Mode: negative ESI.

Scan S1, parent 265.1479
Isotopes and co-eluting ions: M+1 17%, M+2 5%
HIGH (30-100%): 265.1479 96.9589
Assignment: Composition C12H25O4S-; not identified further. This scan alone may not settle the call. Retention time: 12.5 min. Collision energy 40.

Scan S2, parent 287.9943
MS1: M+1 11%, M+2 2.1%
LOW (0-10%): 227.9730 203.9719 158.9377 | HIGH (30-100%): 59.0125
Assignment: Formula candidates: C8H6N3O7S- (score 0.09, explains 71%). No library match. Retention time: 12.5 min. Collision energy 40.

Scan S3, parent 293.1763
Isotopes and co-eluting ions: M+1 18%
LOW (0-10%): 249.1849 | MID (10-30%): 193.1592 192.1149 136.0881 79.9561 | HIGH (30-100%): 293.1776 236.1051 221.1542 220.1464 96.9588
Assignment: Formula candidates: C17H25O4- (score 0.92, explains 55%). Under C17H25O4-: peaks explained: 249.1849 C16H25O2-, 221.1542 C14H21O2-, 193.1592 C13H21O-. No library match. Retention time: 12.5 min. Collision energy 40.

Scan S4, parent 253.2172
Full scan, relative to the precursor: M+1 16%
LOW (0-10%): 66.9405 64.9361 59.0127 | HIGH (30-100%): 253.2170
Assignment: Tentative composition C16H29O2-. This scan alone may not settle the call. Retention time: 12.5 min. Collision energy 40.

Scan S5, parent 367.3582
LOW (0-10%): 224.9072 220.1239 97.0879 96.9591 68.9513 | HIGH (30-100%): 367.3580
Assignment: Tentative composition C24H47O2-. This scan alone may not settle the call. The spectrum may be mixed. Retention time: 12.5 min. Collision energy 40.

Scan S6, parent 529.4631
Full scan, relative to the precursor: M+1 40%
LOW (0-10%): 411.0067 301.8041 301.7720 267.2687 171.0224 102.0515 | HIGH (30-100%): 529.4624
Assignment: Composition C35H61O3-; not identified further. This scan alone may not settle the call. Retention time: 12.5 min. Collision energy 40.

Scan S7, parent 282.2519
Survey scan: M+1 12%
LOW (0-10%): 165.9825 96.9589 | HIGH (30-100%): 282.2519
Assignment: Tentative composition C18H33O2-. What was isolated is the M+1 isotope of that ion. Retention time: 12.5 min. Collision energy 40.

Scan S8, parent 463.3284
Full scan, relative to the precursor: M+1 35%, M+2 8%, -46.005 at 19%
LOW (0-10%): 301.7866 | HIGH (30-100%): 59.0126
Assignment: Tentative composition C24H47O8-. This scan alone may not settle the call. Retention time: 12.5 min. Collision energy 40.

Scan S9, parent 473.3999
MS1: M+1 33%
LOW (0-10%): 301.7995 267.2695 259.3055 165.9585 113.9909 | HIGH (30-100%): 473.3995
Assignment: Composition C31H53O3-; not identified further. This scan alone may not settle the call. Retention time: 12.5 min. Collision energy 40.

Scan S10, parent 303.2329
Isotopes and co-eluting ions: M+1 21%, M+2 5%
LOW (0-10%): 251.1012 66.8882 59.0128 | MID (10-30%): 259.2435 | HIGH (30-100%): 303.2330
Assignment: Tentative composition C20H31O2-. Class: Fatty Acyls. Estimated probability 0.53. Retention time: 12.6 min. Collision energy 40.
Fragment ions: 303.2330 = C20H31O2- (precursor); 259.2435 = C19H31- loss of CO2; 59.0128 = C2H3O2-

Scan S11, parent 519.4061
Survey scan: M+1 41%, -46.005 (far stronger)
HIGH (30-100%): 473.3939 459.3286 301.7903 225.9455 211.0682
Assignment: Composition C32H55O5-; not identified further. This scan alone may not settle the call. Much of the strong signal is not assigned to this ion. Retention time: 12.5 min. Collision energy 40.

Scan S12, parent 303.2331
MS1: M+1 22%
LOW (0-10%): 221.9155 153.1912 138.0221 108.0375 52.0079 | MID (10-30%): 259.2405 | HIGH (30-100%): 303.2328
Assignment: Composition C20H31O2-; not identified further. This scan alone may not settle the call. Retention time: 12.5 min. Collision energy 40.

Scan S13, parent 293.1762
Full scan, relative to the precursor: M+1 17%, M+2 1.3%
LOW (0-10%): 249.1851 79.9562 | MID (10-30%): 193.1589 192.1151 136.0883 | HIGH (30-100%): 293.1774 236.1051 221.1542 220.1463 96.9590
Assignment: Formula candidates: C17H25O4- (score 0.90, explains 51%). Under C17H25O4-: main product ions: 249.1851 C16H25O2-, 221.1542 C14H21O2-, 193.1589 C13H21O-. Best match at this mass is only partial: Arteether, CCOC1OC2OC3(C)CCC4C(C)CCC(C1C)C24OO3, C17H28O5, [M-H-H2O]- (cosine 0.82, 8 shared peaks). Retention time: 12.5 min. Collision energy 40.

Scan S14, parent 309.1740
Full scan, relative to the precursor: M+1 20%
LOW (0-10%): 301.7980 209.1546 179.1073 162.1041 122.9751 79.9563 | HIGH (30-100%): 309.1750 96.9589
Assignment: Composition C14H29O5S-; not identified further. This scan alone may not settle the call. Retention time: 12.5 min. Collision energy 40.

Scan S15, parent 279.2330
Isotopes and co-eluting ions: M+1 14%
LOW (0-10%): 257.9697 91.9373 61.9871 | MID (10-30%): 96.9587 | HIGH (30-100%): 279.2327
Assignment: Composition C18H31O2-; not identified further. This scan alone may not settle the call. Retention time: 12.6 min. Collision energy 40.

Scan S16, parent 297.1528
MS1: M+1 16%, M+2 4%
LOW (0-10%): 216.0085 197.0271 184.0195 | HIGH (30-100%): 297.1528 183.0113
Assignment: Tentative composition C16H25O3S-. This scan alone may not settle the call. Estimated probability 0.70. Retention time: 12.5 min. Collision energy 40.
Structure candidates for C16H26O3S [M-H]-, most likely first: C10-LAS, CCCCCCC(CCC)c1ccc(S(=O)(=O)O)cc1 (28%); 4-decan-3-ylbenzenesulfonic acid, CCCCCCCC(CC)c1ccc(S(=O)(=O)O)cc1 (9%); other (63%)
Fragment ions: 297.1528 = C16H25O3S- (precursor); 197.0271 = C9H9O3S- loss of C7H16; 184.0195 = C8H8O3S-•; 183.0113 = C8H7O3S- loss of C8H18

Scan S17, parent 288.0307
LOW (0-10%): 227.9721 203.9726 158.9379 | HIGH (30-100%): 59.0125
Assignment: Formula candidates: C9H10N3O6S- (score 0.09, explains 65%). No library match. The spectrum may be mixed. Retention time: 12.4 min. Collision energy 40.

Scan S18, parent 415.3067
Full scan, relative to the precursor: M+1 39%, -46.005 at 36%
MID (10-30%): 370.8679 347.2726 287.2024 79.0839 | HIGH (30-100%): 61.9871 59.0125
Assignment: Tentative composition C23H43O6-. This scan alone may not settle the call. Retention time: 12.5 min. Collision energy 40.

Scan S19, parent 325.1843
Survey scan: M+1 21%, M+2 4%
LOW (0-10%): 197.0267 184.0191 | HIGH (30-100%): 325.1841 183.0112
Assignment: [M-H]- of C18H30O3S; a weak lead is 4-dodecan-6-ylbenzenesulfonic acid, CCCCCCC(CCCCC)c1ccc(S(=O)(=O)O)cc1 or something close to it. Class: Benzene and substituted derivatives. Estimated probability 0.52. Retention time: 12.6 min. Collision energy 40.
Structure candidates for C18H30O3S [M-H]-, most likely first: 4-dodecan-3-ylbenzenesulfonic acid, CCCCCCCCCC(CC)c1ccc(S(=O)(=O)O)cc1 (30%); 4-dodecan-2-ylbenzenesulfonic acid, CCCCCCCCCCC(C)c1ccc(S(=O)(=O)O)cc1 (9%); 4-dodecan-6-ylbenzenesulfonic acid, CCCCCCC(CCCCC)c1ccc(S(=O)(=O)O)cc1 (3%); 4-(4,6,8-trimethylnonan-3-yl)benzenesulfonic acid, CCC(c1ccc(S(=O)(=O)O)cc1)C(C)CC(C)CC(C)C (3%); other (55%)
Fragment ions: 325.1841 = C18H29O3S- (precursor); 197.0267 = C9H9O3S- loss of C9H20; 183.0112 = C8H7O3S- loss of C10H22

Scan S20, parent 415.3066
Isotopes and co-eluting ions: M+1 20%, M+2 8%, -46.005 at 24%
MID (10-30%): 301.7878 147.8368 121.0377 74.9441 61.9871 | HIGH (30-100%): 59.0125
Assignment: Tentative composition C23H43O6-. This scan alone may not settle the call. Retention time: 12.6 min. Collision energy 40.

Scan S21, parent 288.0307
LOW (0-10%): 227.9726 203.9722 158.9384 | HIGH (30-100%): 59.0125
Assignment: Formula candidates: C9H10N3O6S- (score 0.13, explains 68%). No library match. The spectrum may be mixed. Retention time: 12.6 min. Collision energy 40.

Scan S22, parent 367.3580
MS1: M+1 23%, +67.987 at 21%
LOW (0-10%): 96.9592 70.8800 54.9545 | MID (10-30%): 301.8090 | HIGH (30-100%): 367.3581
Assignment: Tentative composition C24H47O2-. This scan alone may not settle the call. Retention time: 12.4 min. Collision energy 40.

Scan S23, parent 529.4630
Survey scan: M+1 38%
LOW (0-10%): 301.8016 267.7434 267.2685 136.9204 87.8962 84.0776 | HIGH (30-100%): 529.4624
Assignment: Tentative composition C35H61O3-. Retention time: 12.6 min. Collision energy 40.

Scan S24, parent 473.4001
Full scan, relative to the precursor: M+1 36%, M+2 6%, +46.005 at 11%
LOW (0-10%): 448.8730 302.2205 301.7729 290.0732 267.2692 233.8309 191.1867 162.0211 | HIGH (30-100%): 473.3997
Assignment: Tentative composition C31H53O3-. This scan alone may not settle the call. Retention time: 12.5 min. Collision energy 40.

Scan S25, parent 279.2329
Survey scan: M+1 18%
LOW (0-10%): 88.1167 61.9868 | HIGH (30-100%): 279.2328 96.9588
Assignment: Composition C18H31O2-; not identified further. This scan alone may not settle the call. Retention time: 12.5 min. Collision energy 40.

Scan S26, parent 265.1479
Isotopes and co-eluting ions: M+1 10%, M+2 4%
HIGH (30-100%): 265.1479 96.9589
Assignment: Composition C12H25O4S-; not identified further. This scan alone may not settle the call. Retention time: 12.5 min. Collision energy 40.

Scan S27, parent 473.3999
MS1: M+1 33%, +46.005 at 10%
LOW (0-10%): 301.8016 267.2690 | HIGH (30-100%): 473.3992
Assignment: Composition C31H53O3-; not identified further. This scan alone may not settle the call. Estimated probability 0.93. Retention time: 12.6 min. Collision energy 40.
Structure candidates for C31H54O3 [M-H]-, most likely first: octadecyl 2-[(4-hydroxyphenyl)methyl]-3,3-dimethylbutanoate, CCCCCCCCCCCCCCCCCCOC(=O)C(Cc1ccc(O)cc1)C(C)(C)C (15%); octadecyl 3-(2-butyl-4-hydroxyphenyl)propanoate, CCCCCCCCCCCCCCCCCCOC(=O)CCc1ccc(O)cc1CCCC (6%); octadecyl 3-(3-butyl-4-hydroxyphenyl)propanoate, CCCCCCCCCCCCCCCCCCOC(=O)CCc1ccc(O)c(CCCC)c1 (5%); octadecyl 3-(2-tert-butyl-4-hydroxyphenyl)propanoate, CCCCCCCCCCCCCCCCCCOC(=O)CCc1ccc(O)cc1C(C)(C)C (5%); octadecyl 2-[(4-hydroxyphenyl)methyl]hexanoate, CCCCCCCCCCCCCCCCCCOC(=O)C(CCCC)Cc1ccc(O)cc1 (3%); other (66%)
Fragment ions: 473.3992 = C31H53O3- (precursor); 267.2690 = C18H35O-

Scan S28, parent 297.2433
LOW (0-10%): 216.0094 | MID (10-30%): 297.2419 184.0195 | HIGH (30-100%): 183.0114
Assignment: Composition C18H33O3-; not identified further. The spectrum may be mixed. Retention time: 12.6 min. Collision energy 40.

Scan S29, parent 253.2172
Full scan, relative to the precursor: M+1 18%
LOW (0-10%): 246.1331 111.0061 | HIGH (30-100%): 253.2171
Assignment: Composition C16H29O2-; not identified further. This scan alone may not settle the call. Retention time: 12.5 min. Collision energy 40.

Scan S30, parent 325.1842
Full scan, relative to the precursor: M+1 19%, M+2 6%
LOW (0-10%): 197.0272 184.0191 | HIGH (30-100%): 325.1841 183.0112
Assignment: [M-H]- of C18H30O3S; a weak lead is 4-dodecan-6-ylbenzenesulfonic acid, CCCCCCC(CCCCC)c1ccc(S(=O)(=O)O)cc1 or something close to it. Estimated probability 0.52. Retention time: 12.4 min. Collision energy 40.
Structure candidates for C18H30O3S [M-H]-, most likely first: 4-dodecan-3-ylbenzenesulfonic acid, CCCCCCCCCC(CC)c1ccc(S(=O)(=O)O)cc1 (30%); 4-dodecan-2-ylbenzenesulfonic acid, CCCCCCCCCCC(C)c1ccc(S(=O)(=O)O)cc1 (9%); 4-dodecan-6-ylbenzenesulfonic acid, CCCCCCC(CCCCC)c1ccc(S(=O)(=O)O)cc1 (3%); 4-(4,6,8-trimethylnonan-3-yl)benzenesulfonic acid, CCC(c1ccc(S(=O)(=O)O)cc1)C(C)CC(C)CC(C)C (3%); other (55%)
Fragment ions: 325.1841 = C18H29O3S- (precursor); 197.0272 = C9H9O3S- loss of C9H20; 183.0112 = C8H7O3S- loss of C10H22

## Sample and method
Organism: Homo sapiens; Rickettsia parkeri
Instrument: Thermo Q Exactive HF hybrid Orbitrap
Sample: material: A549 cells; treatment: Rickettsia parkeri infection; time: 4 days; strain: A549
Project: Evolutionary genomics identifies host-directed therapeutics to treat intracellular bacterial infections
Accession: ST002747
